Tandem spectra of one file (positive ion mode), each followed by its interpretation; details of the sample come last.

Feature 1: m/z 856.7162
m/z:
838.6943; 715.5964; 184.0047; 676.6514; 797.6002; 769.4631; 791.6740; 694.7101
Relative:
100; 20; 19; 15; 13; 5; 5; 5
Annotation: Best ion formula, uncertain: C50H98NO9+. A better scan would help confirm this. Elutes at 59.9 min.

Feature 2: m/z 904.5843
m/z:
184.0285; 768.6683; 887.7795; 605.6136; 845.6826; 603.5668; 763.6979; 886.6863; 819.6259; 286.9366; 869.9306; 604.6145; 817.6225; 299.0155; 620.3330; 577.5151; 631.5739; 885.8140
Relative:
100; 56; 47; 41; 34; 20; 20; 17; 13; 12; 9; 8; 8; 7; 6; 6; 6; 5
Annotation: A weak lead: PI 38:4, C47H83O13P, [M+NH4]+. Elutes at 60.0 min.

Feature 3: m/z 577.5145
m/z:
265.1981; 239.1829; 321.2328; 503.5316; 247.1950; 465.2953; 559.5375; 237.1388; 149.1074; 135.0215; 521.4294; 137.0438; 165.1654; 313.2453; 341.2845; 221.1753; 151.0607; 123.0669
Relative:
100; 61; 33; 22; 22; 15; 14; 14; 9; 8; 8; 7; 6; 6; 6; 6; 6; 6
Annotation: The ion is C37H69O4+. A better scan would help confirm this. Elutes at 60.2 min.

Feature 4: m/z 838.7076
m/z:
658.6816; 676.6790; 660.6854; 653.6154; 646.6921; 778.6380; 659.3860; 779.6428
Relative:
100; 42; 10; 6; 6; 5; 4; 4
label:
C45H88NO+ loss of C5H8O7; -; -; -; -; -; -; -
Annotation: Ion C50H96NO8+, likely [M+H]+ of C50H95NO8; structure open. A better scan would help confirm this. Elutes at 59.9 min.

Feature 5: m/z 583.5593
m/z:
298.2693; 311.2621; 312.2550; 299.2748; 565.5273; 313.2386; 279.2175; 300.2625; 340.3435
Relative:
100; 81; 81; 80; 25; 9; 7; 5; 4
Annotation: Best ion formula, uncertain: C37H75O4+. A better scan would help confirm this. Elutes at 60.1 min.

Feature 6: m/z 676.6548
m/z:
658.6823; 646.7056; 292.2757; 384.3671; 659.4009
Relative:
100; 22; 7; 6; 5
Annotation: Likely inorganic or metal-containing ion. Elutes at 60.2 min.

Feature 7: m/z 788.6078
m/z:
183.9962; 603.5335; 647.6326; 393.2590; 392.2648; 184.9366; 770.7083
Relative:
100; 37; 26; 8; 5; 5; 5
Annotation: Best ion formula, uncertain: C44H87NO8P+. A better scan would help confirm this. Elutes at 59.8 min.

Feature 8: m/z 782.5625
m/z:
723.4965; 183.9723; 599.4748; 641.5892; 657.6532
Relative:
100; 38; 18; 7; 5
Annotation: Best ion formula, uncertain: C42H82NNaO8P+. A better scan would help confirm this. Elutes at 60.0 min.

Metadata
Organism: Homo sapiens
Mass spectrometer: LTQ Orbitrap Velos
Preparation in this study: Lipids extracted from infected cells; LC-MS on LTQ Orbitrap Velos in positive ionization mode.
Run details: dose: MOI 5; material: cells; strain: 2B4; treatment: mock infection; method: lipidomics, positive ionization, LTQ Orbitrap Velos; time: 0 h post-infection
Data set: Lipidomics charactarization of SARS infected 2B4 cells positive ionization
Keywords: proteomics
